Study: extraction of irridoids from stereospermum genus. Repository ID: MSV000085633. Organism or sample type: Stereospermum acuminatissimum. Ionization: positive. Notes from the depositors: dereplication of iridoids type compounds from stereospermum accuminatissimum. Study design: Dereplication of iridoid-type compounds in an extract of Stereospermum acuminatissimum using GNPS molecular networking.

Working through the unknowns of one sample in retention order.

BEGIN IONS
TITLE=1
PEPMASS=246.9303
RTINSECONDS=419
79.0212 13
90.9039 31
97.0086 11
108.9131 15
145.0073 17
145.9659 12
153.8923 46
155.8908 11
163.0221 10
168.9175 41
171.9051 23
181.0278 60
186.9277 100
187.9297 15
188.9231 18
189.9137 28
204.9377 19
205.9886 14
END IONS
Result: Reads as inorganic or metal-containing ion. Confidence 0.80.

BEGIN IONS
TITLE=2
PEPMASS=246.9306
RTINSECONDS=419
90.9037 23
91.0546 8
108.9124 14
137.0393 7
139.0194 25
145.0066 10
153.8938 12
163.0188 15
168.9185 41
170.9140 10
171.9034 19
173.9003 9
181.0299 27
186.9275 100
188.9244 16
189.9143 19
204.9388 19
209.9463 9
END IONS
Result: Reads as inorganic or metal-containing ion. This scan alone may not settle the call. Confidence 0.78.

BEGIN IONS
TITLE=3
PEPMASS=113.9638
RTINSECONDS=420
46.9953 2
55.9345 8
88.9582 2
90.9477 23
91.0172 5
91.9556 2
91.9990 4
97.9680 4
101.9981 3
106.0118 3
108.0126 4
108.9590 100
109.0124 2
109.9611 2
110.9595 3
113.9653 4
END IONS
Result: Reads as inorganic or metal-containing ion. Confidence 0.80.

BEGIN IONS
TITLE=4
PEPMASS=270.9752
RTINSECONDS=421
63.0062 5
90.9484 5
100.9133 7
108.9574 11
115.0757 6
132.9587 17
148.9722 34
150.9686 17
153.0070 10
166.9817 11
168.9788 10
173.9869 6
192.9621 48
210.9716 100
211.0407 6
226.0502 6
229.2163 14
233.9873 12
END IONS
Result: Reads as inorganic or metal-containing ion. Confidence 0.80.

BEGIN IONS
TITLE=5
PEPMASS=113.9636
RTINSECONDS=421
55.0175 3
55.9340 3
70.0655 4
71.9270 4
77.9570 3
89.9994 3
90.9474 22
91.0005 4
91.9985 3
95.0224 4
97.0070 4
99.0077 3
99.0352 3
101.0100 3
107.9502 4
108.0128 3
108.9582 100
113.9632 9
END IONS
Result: Reads as inorganic or metal-containing ion. Confidence 0.80.

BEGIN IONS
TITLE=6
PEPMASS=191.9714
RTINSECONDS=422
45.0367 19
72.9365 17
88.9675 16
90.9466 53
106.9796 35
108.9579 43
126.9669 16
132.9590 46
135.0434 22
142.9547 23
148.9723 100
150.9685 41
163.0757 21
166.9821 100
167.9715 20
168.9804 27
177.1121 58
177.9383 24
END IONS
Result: Reads as inorganic or metal-containing ion. Confidence 0.65.

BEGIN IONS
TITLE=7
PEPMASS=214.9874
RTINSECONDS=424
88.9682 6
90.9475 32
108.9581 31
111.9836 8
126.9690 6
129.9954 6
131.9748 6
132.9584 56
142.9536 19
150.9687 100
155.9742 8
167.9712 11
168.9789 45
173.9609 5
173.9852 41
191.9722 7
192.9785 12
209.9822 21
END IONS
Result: Reads as inorganic or metal-containing ion. Confidence 0.80.

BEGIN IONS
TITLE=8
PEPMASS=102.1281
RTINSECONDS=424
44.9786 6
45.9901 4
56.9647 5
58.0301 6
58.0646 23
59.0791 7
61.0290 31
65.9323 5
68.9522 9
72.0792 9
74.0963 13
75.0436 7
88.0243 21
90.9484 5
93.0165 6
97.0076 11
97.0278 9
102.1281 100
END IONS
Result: Neutral losses: C2H4 to 74.0963. By mass alone: 74.0963 C4H12N+, 58.0646 C3H8N+.

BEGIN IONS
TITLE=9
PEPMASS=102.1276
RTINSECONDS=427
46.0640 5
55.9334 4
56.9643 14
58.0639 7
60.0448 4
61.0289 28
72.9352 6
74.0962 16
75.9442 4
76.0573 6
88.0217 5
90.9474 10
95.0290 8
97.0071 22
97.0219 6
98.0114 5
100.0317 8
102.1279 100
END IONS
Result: The ion is C6H16N+. This scan alone may not settle the call.

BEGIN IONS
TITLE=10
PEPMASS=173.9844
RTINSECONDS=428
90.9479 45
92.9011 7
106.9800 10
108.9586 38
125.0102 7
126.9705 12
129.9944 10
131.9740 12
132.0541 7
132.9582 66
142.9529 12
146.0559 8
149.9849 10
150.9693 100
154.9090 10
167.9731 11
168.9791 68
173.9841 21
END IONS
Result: Reads as inorganic or metal-containing ion. Confidence 0.80.

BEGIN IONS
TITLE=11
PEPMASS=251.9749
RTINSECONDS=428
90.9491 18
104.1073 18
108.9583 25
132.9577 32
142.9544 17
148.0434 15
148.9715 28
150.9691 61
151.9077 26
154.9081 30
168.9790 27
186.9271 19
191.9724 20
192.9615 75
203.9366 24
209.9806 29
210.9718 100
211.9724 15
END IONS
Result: Best ion formula, uncertain: C7H3NNaO8+. This scan alone may not settle the call. Some main peaks are unassigned, so the spectrum may be mixed.

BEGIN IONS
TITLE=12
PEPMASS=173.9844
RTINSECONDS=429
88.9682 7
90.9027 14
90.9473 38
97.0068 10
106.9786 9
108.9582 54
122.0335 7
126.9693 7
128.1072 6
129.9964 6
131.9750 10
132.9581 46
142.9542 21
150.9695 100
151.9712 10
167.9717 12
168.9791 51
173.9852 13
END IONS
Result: Reads as inorganic or metal-containing ion. Confidence 0.80.

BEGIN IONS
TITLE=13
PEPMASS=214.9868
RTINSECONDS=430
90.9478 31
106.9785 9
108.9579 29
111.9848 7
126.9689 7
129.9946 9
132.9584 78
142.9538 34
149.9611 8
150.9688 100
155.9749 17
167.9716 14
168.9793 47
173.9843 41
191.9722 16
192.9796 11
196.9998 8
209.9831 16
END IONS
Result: Reads as inorganic or metal-containing ion. Confidence 0.80.

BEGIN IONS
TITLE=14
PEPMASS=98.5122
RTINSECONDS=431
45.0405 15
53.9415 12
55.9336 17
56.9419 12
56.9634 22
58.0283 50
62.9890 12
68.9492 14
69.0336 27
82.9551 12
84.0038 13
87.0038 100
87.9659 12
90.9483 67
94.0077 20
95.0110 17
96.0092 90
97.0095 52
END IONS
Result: Not annotated.

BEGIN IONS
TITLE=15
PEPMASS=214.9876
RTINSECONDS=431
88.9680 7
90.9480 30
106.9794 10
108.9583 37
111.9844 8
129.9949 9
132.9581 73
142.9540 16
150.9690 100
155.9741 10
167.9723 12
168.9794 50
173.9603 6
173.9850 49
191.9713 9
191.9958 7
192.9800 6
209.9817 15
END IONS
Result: Reads as inorganic or metal-containing ion. Confidence 0.80.

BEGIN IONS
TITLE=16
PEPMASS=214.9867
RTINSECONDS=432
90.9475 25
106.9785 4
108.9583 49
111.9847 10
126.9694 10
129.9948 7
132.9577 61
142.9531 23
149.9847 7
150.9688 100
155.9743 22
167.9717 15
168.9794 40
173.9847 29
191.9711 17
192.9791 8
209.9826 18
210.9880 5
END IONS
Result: Reads as inorganic or metal-containing ion. Confidence 0.80.

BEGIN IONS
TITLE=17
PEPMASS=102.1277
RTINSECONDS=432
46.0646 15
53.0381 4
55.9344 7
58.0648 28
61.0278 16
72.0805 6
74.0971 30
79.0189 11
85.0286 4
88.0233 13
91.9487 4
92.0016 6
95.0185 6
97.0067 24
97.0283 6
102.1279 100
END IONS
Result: Best ion formula, uncertain: C6H16N+.

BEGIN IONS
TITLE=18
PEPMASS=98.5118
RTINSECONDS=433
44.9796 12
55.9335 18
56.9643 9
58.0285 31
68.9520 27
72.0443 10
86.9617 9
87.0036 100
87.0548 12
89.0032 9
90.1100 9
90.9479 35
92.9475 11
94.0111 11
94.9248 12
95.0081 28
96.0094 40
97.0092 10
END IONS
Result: No confident match or formula.

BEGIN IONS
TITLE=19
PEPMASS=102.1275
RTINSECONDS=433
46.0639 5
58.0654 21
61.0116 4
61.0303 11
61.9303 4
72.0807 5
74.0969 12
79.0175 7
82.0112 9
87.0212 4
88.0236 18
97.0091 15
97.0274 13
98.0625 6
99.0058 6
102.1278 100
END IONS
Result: Best ion formula, uncertain: C6H16N+.

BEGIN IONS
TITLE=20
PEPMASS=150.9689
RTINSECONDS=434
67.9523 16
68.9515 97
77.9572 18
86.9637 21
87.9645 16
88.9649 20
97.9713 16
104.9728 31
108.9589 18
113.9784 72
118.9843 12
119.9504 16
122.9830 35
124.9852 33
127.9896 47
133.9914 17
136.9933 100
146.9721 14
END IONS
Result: Reads as inorganic or metal-containing ion. Confidence 0.80.

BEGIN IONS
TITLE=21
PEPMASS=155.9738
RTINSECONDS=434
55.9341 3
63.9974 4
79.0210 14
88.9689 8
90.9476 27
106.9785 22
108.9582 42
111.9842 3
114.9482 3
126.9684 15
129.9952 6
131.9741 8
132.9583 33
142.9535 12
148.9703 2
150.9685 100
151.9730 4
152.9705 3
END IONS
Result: Reads as inorganic or metal-containing ion. Confidence 0.80.

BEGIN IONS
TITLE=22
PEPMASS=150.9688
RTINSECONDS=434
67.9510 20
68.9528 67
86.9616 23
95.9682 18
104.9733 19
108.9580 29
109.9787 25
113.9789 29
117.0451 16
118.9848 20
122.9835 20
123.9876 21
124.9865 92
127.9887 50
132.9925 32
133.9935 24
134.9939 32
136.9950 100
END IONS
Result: Reads as inorganic or metal-containing ion. Confidence 0.80.

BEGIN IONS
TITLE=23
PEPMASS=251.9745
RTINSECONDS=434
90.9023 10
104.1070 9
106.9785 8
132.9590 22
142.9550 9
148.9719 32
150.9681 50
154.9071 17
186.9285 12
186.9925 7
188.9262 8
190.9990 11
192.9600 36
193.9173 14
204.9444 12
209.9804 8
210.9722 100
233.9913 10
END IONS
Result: Best ion formula, uncertain: C7H3NNaO8+.

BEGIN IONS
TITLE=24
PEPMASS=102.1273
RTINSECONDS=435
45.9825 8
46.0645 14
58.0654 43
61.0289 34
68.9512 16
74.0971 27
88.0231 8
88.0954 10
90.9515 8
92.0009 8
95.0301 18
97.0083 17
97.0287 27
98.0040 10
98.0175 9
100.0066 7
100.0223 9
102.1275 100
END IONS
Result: Likely formula C6H15N ([M+H]+, ion C6H16N+).

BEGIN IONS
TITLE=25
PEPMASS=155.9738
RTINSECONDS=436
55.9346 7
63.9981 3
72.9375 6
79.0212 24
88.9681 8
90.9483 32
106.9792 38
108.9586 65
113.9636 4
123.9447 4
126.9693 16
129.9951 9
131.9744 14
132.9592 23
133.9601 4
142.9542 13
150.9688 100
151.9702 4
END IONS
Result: Reads as inorganic or metal-containing ion. Confidence 0.80.
